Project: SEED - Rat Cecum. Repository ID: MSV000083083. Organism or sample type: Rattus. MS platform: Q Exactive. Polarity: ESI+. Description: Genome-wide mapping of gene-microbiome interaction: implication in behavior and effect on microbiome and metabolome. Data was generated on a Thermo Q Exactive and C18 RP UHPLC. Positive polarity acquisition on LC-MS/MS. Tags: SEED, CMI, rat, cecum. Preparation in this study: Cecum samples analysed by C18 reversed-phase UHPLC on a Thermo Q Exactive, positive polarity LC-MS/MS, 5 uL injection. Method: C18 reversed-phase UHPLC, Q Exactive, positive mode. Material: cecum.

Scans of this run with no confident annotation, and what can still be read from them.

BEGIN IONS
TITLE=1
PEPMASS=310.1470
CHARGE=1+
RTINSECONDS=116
100.0223 18 C4H6NS+
146.0269 54 C5H8NO2S+ (C11H16O lost)
178.9648 5
278.9600 5
310.1460 100 C16H24NO3S+ precursor
END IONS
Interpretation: Tentative composition C16H24NO3S+.
Chance of each structure for C16H23NO3S [M+H]+: 0.22 CCC(C)(C)c1ccc(OCC2NC(C(=O)O)CS2)cc1; 0.04 Cc1ccc(C(C)(C)C)c(OCC2NC(C(=O)O)CS2)c1; 0.74 other

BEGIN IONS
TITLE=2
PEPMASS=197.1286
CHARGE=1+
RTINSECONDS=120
72.9377 4
79.8831 4
113.9639 7
114.9653 5
131.9741 6
137.1074 41 C8H13N2+ (C2H4O2 lost)
149.1069 6 C9H13N2+ (CH4O2 lost)
153.1019 6 C8H13N2O+ (C2H4O lost)
174.9853 8
179.1177 61 C10H15N2O+ (H2O lost)
180.2163 5
197.1284 100 C10H17N2O2+ precursor
END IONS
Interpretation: Ion C10H17N2O2+, likely [M+H]+ of C10H16N2O2; structure open.
Chance of each structure for C10H16N2O2 [M+H]+: 0.10 Cc1nc(C)c(CC(O)CO)nc1C (in silico); 0.90 other

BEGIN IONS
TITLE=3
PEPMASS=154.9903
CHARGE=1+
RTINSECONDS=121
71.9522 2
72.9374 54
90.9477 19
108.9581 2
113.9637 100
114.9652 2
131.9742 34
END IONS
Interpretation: Likely inorganic or metal-containing ion.

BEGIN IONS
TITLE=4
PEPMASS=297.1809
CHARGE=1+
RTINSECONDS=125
78.9920 2
86.0966 3 C5H12N+
88.9929 2
97.0759 10 C5H9N2+
120.0802 2 C8H10N+ (C7H15NO4 lost)
197.1283 18 C10H17N2O2+ (C5H8O2 lost)
232.9290 11
250.9377 4
297.1803 100 C15H25N2O4+ precursor
END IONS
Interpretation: Tentative composition C15H25N2O4+.

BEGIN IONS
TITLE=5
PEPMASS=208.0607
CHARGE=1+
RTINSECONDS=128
76.0141 3
84.9599 43
102.9707 4
103.9808 3
125.9859 4
143.9970 12
149.0597 21 C9H9O2+ (CHNO2 lost)
162.0549 100 C9H8NO2+ (CH2O2 lost)
163.0589 5
184.9692 3
208.0606 25 C10H10NO4+ precursor
END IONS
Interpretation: Ion C10H10NO4+, likely [M+H]+ of C10H9NO4; structure open.

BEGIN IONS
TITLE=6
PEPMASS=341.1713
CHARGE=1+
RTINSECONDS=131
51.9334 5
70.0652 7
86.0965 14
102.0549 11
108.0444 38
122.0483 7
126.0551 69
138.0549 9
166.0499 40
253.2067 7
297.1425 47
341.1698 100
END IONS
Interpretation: Likely metal adduct ion.

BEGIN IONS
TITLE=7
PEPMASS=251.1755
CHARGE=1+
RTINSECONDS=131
65.0090 4
94.0276 4
114.9136 4
120.0806 75 C8H10N+ (C6H13NO2 lost)
204.1384 16 C13H18NO+ (CH5NO lost)
205.1418 8
251.1749 100 C14H23N2O2+ precursor
END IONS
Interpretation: Tentative composition C14H23N2O2+.
Chance of each structure for C14H22N2O2 [M+H]+: 0.10 tert-butyl N-[2-(4-aminophenyl)ethyl]-N-methylcarbamate, CN(CCc1ccc(N)cc1)C(=O)OC(C)(C)C; 0.90 other

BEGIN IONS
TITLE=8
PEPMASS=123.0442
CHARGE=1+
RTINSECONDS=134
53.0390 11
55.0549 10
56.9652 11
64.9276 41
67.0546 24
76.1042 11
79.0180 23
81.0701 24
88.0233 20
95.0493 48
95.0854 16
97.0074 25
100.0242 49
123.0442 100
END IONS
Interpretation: Ion formula C7H7O2+; adduct and structure open.

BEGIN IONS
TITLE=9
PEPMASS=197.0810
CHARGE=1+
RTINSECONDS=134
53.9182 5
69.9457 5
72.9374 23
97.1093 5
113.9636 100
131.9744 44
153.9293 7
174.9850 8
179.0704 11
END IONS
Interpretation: Likely inorganic or metal-containing ion.

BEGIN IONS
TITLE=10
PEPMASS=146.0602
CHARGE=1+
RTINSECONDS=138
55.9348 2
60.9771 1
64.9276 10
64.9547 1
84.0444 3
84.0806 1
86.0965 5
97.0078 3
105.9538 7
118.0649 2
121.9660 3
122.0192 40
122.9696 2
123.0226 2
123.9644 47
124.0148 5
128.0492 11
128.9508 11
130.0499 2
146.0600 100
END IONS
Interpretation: Ion formula C9H8NO+; adduct and structure open.

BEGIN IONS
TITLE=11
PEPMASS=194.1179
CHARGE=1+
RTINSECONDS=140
58.0657 21 C3H8N+ (C8H8O2 lost)
71.9522 7
107.0490 2
111.9687 2
112.9781 2
130.9889 2
135.0441 65 C8H7O2+ (C3H9N lost)
136.0476 4
194.1176 100 C11H16NO2+ precursor
END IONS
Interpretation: [M]+ of C11H16NO2; best candidate, uncertain: (4-carboxyphenyl)methyl-trimethylazanium, C[N+](C)(C)Cc1ccc(C(=O)O)cc1.
Chance of each structure for C11H16NO2 [M]+: 0.57 (4-carboxyphenyl)methyl-trimethylazanium, C[N+](C)(C)Cc1ccc(C(=O)O)cc1; 0.06 (3-carboxyphenyl)methyl-trimethylazanium, C[N+](C)(C)Cc1cccc(C(=O)O)c1; 0.37 other

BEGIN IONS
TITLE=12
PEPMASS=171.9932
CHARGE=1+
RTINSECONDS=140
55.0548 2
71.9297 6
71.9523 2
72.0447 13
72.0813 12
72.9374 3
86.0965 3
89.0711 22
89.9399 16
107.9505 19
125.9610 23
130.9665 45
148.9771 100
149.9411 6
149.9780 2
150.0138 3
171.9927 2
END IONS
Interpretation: Likely inorganic or metal-containing ion.

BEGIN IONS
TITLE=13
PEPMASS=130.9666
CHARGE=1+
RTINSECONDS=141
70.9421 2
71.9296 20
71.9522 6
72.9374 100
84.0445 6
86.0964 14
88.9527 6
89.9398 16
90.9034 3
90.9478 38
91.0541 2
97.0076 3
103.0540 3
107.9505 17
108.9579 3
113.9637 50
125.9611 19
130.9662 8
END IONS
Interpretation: Likely inorganic or metal-containing ion.

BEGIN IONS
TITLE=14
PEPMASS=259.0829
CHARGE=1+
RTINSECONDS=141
62.9533 4
84.0808 9
87.9598 5
120.0302 4
179.0007 6
188.0822 18 C10H10N3O+ (C2HNO2 lost)
232.0718 19 C11H10N3O3+ (HCN lost)
259.0824 100 C12H11N4O3+ precursor
END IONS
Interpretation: Tentative composition C12H11N4O3+.

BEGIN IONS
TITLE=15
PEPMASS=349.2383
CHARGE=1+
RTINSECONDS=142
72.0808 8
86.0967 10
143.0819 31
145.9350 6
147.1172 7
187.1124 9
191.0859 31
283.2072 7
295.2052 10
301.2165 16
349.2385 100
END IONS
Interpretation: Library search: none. No formula scored well. Small ions: 147.1172 C11H15+, 143.0819 C6H11N2O2+, 86.0967 C5H12N+, 72.0808 C4H10N+.
